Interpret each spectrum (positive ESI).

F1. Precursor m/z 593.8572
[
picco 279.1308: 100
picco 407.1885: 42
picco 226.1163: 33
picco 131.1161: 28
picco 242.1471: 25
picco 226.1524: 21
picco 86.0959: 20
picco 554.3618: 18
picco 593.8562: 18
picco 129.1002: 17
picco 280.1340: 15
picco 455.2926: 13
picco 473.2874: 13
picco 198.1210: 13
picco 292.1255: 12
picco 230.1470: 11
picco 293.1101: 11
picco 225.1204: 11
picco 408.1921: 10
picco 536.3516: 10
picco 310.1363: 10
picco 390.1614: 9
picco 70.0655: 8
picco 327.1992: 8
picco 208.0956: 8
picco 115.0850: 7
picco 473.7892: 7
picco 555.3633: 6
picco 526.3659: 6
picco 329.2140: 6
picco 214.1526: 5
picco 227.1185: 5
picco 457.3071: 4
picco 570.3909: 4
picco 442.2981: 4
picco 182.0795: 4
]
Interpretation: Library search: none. No confident formula. Fragments with one fitting formula: 86.0959 C5H12N+, 70.0655 C4H8N+. Elutes at 207 s.

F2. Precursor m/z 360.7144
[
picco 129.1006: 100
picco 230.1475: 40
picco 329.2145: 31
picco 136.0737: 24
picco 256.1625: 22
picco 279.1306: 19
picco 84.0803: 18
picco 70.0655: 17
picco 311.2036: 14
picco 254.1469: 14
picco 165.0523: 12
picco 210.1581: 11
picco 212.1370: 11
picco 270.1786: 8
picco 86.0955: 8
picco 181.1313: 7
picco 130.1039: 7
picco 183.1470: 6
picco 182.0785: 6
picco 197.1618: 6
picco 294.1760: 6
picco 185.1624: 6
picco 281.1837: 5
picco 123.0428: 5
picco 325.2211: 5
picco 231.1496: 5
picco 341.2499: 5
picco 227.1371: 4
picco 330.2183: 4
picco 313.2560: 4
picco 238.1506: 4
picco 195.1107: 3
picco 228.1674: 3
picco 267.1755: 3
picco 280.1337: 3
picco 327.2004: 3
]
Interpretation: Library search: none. No confident formula. Fragments with one fitting formula: 86.0955 C5H12N+, 84.0803 C5H10N+, 70.0655 C4H8N+. Elutes at 207 s.

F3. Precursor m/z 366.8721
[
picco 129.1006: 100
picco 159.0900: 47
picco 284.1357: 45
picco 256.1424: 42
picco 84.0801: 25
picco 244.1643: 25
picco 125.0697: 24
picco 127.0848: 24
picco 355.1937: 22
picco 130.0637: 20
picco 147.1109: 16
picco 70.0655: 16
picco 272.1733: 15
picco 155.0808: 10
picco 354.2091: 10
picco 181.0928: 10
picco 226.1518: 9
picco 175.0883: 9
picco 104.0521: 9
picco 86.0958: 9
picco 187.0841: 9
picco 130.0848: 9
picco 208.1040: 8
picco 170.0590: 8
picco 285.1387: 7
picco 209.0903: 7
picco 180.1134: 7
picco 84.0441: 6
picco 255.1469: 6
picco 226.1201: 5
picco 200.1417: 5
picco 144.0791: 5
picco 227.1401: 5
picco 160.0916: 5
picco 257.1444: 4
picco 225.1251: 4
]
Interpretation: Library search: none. No confident formula. Fragments with one fitting formula: 86.0958 C5H12N+, 84.0801 C5H10N+, 84.0441 C4H6NO+, 70.0655 C4H8N+. Elutes at 208 s.

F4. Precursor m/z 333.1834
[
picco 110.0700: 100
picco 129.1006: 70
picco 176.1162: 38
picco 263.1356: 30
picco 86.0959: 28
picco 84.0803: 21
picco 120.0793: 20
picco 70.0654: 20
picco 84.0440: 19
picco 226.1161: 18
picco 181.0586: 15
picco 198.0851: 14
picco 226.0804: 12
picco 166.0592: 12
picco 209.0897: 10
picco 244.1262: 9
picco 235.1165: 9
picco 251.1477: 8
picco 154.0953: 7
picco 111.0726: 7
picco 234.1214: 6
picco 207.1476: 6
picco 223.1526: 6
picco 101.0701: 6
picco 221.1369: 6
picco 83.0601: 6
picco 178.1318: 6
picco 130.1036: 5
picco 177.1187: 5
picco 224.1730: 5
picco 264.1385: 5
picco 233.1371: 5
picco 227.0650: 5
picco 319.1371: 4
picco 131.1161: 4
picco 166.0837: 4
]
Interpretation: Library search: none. No confident formula. Fragments with one fitting formula: 101.0701 C4H9N2O+, 86.0959 C5H12N+, 84.0803 C5H10N+, 84.0440 C4H6NO+, 83.0601 C4H7N2+, 70.0654 C4H8N+. Elutes at 208 s.

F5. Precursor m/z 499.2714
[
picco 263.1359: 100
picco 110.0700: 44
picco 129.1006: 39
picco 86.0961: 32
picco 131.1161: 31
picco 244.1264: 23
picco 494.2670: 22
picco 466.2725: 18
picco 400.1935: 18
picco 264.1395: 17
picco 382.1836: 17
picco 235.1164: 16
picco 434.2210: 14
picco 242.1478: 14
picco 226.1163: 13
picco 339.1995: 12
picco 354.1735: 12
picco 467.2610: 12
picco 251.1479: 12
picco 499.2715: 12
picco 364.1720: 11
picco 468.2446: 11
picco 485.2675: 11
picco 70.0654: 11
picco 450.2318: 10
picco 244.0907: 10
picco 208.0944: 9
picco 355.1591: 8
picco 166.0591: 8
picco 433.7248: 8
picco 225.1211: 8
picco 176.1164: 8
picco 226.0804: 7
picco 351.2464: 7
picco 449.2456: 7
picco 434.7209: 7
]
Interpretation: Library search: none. No confident formula. Fragments with one fitting formula: 86.0961 C5H12N+, 70.0654 C4H8N+. Elutes at 208 s.

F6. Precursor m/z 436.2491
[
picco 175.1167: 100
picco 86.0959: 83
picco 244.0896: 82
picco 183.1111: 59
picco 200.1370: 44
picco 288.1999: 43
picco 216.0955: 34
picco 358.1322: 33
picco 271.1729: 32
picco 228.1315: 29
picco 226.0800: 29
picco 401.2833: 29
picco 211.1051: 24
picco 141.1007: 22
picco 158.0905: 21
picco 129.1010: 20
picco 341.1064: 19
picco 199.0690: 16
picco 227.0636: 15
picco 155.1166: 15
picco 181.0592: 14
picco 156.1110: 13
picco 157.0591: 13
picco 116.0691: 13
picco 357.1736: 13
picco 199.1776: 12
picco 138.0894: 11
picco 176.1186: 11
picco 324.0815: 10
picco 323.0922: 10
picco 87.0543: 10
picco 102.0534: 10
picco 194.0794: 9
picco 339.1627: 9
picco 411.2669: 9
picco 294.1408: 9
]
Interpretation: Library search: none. No confident formula. Fragments with one fitting formula: 87.0543 C3H7N2O+, 86.0959 C5H12N+. Elutes at 210 s.

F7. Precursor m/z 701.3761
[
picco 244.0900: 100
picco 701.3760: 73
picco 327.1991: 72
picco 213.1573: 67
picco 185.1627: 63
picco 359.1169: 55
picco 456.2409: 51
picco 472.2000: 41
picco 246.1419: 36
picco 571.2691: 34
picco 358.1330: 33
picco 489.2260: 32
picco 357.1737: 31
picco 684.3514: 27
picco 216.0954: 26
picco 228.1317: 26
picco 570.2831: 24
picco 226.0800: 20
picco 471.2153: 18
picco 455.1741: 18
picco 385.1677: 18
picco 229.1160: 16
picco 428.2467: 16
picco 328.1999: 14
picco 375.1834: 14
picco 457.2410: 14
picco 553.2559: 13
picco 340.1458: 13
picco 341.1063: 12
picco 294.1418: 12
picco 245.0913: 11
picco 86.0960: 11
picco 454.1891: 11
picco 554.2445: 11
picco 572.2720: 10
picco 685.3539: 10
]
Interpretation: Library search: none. No confident formula. Precursor loses NH3 to 684.3514. Fragments with one fitting formula: 86.0960 C5H12N+. Elutes at 210 s.

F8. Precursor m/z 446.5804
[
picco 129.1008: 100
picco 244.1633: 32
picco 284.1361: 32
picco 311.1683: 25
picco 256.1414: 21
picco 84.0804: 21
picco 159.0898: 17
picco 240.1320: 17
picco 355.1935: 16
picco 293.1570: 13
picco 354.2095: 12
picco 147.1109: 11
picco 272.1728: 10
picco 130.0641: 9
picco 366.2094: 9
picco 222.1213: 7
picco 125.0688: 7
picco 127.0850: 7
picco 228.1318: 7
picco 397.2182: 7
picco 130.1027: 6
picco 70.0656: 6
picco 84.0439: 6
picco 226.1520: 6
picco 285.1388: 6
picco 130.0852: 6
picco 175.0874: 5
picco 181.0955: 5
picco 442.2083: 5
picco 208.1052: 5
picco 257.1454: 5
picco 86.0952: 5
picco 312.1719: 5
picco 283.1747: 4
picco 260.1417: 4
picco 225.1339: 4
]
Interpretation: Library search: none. No confident formula. Fragments with one fitting formula: 84.0804 C5H10N+, 84.0439 C4H6NO+, 70.0656 C4H8N+. Elutes at 211 s.

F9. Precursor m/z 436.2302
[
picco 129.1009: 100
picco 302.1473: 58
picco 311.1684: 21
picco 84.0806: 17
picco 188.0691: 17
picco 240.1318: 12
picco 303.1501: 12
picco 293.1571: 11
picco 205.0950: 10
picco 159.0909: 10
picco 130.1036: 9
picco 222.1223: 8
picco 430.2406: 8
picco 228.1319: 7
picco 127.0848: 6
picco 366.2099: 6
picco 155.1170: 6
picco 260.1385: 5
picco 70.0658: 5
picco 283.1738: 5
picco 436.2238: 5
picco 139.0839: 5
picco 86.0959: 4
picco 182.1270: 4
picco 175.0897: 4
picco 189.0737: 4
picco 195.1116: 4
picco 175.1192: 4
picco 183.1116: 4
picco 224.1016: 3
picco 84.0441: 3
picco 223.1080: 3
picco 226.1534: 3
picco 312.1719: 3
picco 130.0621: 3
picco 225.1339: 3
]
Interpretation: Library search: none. No confident formula. Fragments with one fitting formula: 159.0909 C10H11N2+, 84.0806 C5H10N+. Elutes at 212 s.

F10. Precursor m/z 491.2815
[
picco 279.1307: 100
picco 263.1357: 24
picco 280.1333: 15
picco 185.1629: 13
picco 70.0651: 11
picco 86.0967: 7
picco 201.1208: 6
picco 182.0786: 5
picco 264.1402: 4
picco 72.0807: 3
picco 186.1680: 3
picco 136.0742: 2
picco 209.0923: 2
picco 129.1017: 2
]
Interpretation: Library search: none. No confident formula. Fragments with one fitting formula: 86.0967 C5H12N+, 70.0651 C4H8N+. Elutes at 213 s.

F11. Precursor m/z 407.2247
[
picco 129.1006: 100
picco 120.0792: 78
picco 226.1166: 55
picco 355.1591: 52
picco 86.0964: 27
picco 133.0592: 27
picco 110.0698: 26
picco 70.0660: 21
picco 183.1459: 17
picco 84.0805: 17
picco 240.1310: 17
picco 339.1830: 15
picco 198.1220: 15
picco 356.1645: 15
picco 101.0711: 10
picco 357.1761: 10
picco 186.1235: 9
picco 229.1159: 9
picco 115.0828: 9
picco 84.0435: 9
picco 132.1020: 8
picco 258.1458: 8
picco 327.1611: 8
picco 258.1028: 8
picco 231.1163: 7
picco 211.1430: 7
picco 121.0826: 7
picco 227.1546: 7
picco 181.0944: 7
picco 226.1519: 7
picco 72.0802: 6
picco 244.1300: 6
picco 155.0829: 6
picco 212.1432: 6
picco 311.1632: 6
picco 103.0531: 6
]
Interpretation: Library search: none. No confident formula. Fragments with one fitting formula: 101.0711 C4H9N2O+, 86.0964 C5H12N+, 84.0805 C5H10N+, 72.0802 C4H10N+, 70.0660 C4H8N+. Elutes at 214 s.

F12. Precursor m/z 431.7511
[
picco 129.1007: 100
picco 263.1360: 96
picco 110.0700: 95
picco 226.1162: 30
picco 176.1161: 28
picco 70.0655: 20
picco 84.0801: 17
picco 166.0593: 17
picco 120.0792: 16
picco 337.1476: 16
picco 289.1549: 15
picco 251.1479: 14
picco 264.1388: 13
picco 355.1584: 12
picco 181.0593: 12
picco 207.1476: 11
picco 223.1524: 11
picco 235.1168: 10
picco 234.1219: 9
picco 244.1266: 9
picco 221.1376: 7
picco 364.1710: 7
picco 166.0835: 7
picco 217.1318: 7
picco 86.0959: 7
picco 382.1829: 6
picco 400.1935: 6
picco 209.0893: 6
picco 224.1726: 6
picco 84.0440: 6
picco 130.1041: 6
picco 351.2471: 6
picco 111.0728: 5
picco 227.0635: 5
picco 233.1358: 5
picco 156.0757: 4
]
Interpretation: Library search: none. No confident formula. Fragments with one fitting formula: 86.0959 C5H12N+, 84.0801 C5H10N+, 84.0440 C4H6NO+, 70.0655 C4H8N+. Elutes at 214 s.

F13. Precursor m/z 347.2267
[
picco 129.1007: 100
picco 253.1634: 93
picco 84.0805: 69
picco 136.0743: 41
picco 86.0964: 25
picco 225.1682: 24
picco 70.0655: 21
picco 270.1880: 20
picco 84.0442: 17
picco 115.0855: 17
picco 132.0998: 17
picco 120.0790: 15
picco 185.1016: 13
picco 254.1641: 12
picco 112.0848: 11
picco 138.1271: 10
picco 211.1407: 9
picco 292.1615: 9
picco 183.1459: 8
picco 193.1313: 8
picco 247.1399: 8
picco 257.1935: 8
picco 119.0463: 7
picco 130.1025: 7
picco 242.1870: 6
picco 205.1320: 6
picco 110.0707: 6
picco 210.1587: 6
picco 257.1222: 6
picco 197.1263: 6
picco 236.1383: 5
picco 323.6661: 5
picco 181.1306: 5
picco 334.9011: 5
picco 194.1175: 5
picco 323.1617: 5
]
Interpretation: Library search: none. No confident formula. Fragments with one fitting formula: 138.1271 C9H16N+, 115.0855 C5H11N2O+, 110.0707 C5H8N3+, 86.0964 C5H12N+, 84.0805 C5H10N+, 84.0442 C4H6NO+, 70.0655 C4H8N+. Elutes at 215 s.

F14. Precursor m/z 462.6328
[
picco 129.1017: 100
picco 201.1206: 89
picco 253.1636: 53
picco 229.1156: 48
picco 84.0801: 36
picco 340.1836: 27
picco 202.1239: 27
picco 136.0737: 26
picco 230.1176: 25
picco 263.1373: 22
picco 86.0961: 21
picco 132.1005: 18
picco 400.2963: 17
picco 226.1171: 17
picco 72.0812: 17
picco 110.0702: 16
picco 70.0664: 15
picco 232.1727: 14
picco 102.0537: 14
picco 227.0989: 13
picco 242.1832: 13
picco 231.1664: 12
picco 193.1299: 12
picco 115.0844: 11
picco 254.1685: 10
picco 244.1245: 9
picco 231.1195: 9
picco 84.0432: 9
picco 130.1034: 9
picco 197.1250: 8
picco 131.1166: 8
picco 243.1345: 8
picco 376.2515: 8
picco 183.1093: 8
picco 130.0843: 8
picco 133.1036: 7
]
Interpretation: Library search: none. No confident formula. Fragments with one fitting formula: 86.0961 C5H12N+, 84.0801 C5H10N+, 72.0812 C4H10N+. Elutes at 215 s.

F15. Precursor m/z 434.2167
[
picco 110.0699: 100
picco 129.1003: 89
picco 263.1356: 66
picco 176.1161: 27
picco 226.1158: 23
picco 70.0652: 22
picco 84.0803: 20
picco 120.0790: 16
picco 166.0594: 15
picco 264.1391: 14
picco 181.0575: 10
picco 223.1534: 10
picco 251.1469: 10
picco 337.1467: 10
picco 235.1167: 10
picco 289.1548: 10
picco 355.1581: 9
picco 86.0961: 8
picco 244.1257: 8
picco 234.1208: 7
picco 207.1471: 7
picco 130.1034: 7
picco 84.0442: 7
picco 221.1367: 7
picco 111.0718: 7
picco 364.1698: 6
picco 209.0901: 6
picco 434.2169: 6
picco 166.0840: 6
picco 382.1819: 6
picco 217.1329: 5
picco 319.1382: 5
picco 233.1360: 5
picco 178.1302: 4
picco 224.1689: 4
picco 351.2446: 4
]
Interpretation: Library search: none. No confident formula. Fragments with one fitting formula: 86.0961 C5H12N+, 84.0803 C5H10N+, 84.0442 C4H6NO+, 70.0652 C4H8N+. Elutes at 216 s.

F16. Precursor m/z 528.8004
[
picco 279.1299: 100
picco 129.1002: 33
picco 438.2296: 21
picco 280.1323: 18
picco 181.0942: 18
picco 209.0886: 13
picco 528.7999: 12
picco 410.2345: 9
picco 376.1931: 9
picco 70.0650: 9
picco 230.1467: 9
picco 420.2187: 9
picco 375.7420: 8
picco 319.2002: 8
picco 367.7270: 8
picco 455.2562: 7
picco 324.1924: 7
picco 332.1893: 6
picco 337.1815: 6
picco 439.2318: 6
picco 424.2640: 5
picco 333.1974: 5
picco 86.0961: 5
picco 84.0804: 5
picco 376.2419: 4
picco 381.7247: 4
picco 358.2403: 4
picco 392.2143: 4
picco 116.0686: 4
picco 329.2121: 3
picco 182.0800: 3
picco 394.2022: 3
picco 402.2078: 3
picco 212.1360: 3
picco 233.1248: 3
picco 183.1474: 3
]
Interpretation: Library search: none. No confident formula. Fragments with one fitting formula: 86.0961 C5H12N+, 70.0650 C4H8N+. Elutes at 218 s.

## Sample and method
Source given for the study: food metagenome
Mass spectrometer: maXis
Extract: ethanol-water (19:1)
Material: Cheese_cow_semi_hard_or_soft
Setting: solid material, frozen
Method: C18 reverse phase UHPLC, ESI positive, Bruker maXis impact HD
Dataset: GFOP - Food - Beverage - Data set 1
